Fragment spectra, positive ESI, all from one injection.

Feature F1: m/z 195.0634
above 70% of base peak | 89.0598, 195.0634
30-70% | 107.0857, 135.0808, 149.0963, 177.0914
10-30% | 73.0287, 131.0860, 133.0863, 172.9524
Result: Fragments with one fitting formula: 107.0857 C8H11+, 89.0598 C4H9O2+, 73.0287 C3H5O2+. No confident formula. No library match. RT = 1.5 min

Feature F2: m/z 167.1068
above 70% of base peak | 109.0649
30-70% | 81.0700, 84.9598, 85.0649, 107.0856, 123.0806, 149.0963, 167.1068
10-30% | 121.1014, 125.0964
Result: Losses from the precursor: H2O to 149.0963, C2H2O to 125.0964, CH2O2 to 121.1014, C2H4O2 to 107.0856. Fragments with one fitting formula: 149.0963 C10H13O+, 125.0964 C8H13O+, 123.0806 C8H11O+, 121.1014 C9H13+, 109.0649 C7H9O+, 107.0856 C8H11+, 85.0649 C5H9O+, 81.0700 C6H9+. No confident formula. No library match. RT = 1.4 min

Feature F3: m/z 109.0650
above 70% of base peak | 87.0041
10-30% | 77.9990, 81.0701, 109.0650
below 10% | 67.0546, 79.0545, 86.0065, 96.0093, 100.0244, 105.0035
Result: Ion formula C7H9O+; adduct and structure open. This ion alone may not settle the call. Much of the strong signal is not assigned to this ion. RT = 1.5 min

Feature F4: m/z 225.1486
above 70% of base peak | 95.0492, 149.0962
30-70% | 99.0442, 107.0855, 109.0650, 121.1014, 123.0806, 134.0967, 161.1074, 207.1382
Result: Losses from the precursor: H2O to 207.1382. Fragments with one fitting formula: 149.0962 C10H13O+, 123.0806 C8H11O+, 121.1014 C9H13+, 109.0650 C7H9O+, 107.0855 C8H11+, 99.0442 C5H7O2+, 95.0492 C6H7O+. No confident formula. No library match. RT = 1.4 min

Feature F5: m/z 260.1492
above 70% of base peak | 86.0965 [C5H12N+], 95.0492 [C6H7O+], 143.1069 [C8H15O2+], 209.1175, 245.0919
30-70% | 86.0601 [C4H8NO+], 98.0601 [C5H8NO+], 127.0756 [C7H11O2+], 144.0810 [C10H10N+], 159.0918
Result: Ion formula probably C12H22NO5+. RT = 1.3 min

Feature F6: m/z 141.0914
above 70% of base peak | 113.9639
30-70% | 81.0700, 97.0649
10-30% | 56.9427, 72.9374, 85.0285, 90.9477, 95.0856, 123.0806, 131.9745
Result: Ion formula C8H13O2+; adduct and structure open. Much of the strong signal is not assigned to this ion. RT = 1.4 min

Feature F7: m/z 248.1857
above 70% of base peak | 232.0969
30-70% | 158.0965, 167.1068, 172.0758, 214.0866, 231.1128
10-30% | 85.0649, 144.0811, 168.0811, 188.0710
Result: Ion C12H26NO4+, likely [M+NH4]+ of C12H22O4; structure open. Much of the strong signal is not assigned to this ion. RT = 1.4 min

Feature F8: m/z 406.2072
above 70% of base peak | 144.0811
10-30% | 84.0810, 86.0966, 145.0845, 161.1075, 164.1070 [C10H14NO+], 181.0862 [C10H13O3+]
below 10% | 81.0337 [C5H5O+], 98.0964, 142.0867
Result: Ion formula probably C18H32NO9+. This spectrum alone may not be enough to confirm it. RT = 1.5 min

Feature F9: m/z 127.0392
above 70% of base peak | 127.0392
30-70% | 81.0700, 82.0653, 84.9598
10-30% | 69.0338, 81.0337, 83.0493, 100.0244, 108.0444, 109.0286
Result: Ion formula probably C6H7O3+. A better scan would help confirm this. RT = 1.3 min

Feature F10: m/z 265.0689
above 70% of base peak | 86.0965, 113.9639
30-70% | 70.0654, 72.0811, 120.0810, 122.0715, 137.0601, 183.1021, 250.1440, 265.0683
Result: Fragments with one fitting formula: 137.0601 C8H9O2+, 122.0715 C6H8N3+, 86.0965 C5H12N+, 72.0811 C4H10N+, 70.0654 C4H8N+. No confident formula. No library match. RT = 1.4 min

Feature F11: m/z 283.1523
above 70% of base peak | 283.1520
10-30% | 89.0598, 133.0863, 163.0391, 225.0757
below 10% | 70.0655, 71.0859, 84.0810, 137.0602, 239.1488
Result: Fragments with one fitting formula: 133.0863 C6H13O3+, 89.0598 C4H9O2+, 84.0810 C5H10N+, 71.0859 C5H11+, 70.0655 C4H8N+. No confident formula. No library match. RT = 1.4 min

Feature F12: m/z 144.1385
above 70% of base peak | 144.1386 [C8H18NO+ (precursor)]
30-70% | 99.0441, 109.1014 [C8H13+], 126.1280 [C8H16N+]
10-30% | 67.0546 [C5H7+], 70.0654 [C4H8N+], 71.0494 [C4H7O+], 84.9598, 86.0965 [C5H12N+], 128.1073 [C7H14NO+]
Result: Ion C8H18NO+, likely [M+H]+ of C8H17NO; structure open. RT = 1.4 min

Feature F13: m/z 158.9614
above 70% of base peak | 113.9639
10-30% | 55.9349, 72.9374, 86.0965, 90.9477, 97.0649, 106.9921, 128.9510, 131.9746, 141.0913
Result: Reads as inorganic or metal-containing ion. RT = 1.4 min

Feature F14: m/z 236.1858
above 70% of base peak | 87.0442 [C4H7O2+], 155.1068 [C9H15O2+]
30-70% | 146.0966
10-30% | 84.0809, 86.0965, 97.0284 [C5H5O2+], 97.0648 [C6H9O+], 101.0598 [C5H9O2+], 124.0759, 218.1176
Result: Ion formula probably C11H26NO4+. RT = 1.3 min

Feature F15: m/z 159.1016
above 70% of base peak | 144.0810
30-70% | 81.0700 [C6H9+], 97.0649 [C6H9O+], 113.9639, 123.0807 [C8H11O+], 141.0914 [C8H13O2+]
10-30% | 95.0856 [C7H11+], 128.9510, 131.9746
below 10% | 85.0285 [C4H5O2+]
Result: Ion C8H15O3+, likely [M+H]+ of C8H14O3; structure open. RT = 1.4 min

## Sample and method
Sample origin: Homo sapiens
Instrument: Q Exactive
Study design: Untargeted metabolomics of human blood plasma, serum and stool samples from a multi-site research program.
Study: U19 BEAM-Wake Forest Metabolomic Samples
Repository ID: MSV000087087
